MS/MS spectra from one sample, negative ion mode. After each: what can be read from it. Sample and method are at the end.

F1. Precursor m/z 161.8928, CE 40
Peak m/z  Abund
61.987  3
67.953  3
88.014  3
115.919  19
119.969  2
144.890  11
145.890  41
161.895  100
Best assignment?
Likely inorganic or metal-containing ion. The spectrum may be mixed. tR 8.9 min.

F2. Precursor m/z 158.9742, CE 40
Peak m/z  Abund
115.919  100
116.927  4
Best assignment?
Likely inorganic or metal-containing ion. tR 8.9 min.

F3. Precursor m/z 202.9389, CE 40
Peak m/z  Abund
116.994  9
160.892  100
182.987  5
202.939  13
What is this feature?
Likely inorganic or metal-containing ion. tR 8.9 min.

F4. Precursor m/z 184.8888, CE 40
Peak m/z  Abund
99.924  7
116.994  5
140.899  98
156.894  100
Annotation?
Likely inorganic or metal-containing ion. tR 8.9 min.

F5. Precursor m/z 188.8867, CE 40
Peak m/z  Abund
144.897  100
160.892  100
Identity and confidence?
Likely inorganic or metal-containing ion. tR 8.9 min.

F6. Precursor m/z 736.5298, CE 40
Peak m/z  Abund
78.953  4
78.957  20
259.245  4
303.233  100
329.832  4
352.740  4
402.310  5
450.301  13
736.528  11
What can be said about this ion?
Best ion formula, uncertain: C42H75NO7P-. tR 8.9 min.
Peak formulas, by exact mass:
  303.233 C20H31O2-
  736.528 C42H75NO7P- precursor

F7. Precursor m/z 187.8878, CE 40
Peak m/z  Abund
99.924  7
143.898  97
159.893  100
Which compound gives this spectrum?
Likely inorganic or metal-containing ion. tR 8.9 min.

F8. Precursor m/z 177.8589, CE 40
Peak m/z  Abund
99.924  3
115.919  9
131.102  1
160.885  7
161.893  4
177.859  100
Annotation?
Likely inorganic or metal-containing ion. tR 9.0 min.

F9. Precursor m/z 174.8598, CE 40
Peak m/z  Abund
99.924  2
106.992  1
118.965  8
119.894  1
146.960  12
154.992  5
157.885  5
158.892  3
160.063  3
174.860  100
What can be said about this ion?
Likely inorganic or metal-containing ion. tR 9.0 min.

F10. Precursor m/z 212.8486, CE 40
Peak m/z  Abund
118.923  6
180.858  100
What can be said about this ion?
Likely inorganic or metal-containing ion. tR 9.0 min.

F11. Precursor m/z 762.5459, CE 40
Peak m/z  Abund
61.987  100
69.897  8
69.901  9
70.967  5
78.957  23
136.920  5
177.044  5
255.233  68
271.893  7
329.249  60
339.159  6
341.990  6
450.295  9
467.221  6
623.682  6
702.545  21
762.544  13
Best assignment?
Best ion formula, uncertain: C44H77NO7P-. The spectrum may be mixed. tR 9.1 min.

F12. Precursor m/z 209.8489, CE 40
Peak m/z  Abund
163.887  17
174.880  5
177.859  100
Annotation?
Likely inorganic or metal-containing ion. tR 9.1 min.

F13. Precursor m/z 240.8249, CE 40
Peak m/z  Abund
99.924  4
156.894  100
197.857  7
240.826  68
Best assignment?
Likely inorganic or metal-containing ion. tR 9.2 min.

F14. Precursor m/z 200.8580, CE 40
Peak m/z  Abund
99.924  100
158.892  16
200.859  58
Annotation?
Likely inorganic or metal-containing ion. tR 9.2 min.

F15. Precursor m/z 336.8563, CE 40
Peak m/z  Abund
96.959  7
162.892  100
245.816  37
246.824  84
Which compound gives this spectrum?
Likely inorganic or metal-containing ion. tR 9.2 min.

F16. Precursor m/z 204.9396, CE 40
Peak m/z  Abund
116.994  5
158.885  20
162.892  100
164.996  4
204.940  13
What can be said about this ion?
Likely inorganic or metal-containing ion. tR 9.2 min.

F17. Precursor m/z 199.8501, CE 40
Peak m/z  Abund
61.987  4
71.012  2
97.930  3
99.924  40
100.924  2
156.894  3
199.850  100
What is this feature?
Likely inorganic or metal-containing ion. tR 9.2 min.

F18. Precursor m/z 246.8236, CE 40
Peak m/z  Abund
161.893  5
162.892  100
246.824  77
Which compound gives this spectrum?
Likely inorganic or metal-containing ion. tR 9.2 min.

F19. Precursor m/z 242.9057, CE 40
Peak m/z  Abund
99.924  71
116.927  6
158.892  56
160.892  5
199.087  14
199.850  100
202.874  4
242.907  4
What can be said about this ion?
Likely inorganic or metal-containing ion. The spectrum may be mixed. tR 9.2 min.

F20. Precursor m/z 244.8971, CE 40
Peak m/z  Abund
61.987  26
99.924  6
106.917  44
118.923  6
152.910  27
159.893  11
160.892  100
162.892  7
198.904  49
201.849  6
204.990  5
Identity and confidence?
Likely inorganic or metal-containing ion. The spectrum may be mixed. tR 9.2 min.

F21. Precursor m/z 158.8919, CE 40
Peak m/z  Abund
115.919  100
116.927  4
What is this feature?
Likely inorganic or metal-containing ion. The spectrum may be mixed. tR 9.2 min.

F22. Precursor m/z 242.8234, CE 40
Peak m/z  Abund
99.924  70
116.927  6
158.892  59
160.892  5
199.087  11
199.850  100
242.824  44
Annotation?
Likely inorganic or metal-containing ion. The spectrum may be mixed. tR 9.2 min.

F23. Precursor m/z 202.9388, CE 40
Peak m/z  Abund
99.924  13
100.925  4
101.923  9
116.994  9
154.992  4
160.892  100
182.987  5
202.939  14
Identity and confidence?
Likely inorganic or metal-containing ion. tR 9.2 min.

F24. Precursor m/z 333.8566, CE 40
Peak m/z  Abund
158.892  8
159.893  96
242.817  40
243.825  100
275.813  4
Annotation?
Likely inorganic or metal-containing ion. tR 9.2 min.

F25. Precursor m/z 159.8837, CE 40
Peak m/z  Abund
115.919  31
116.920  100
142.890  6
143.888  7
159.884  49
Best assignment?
Likely inorganic or metal-containing ion. The spectrum may be mixed. tR 9.2 min.

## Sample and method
Species: Mus musculus
MS platform: Thermo Q Exactive Plus Orbitrap
Sample metadata: method: negative ion mode, reversed phase C18; time: 8 weeks post-surgery; treatment: sham surgery (control); genotype: Fgf21 floxed control (wild type); material: heart
Data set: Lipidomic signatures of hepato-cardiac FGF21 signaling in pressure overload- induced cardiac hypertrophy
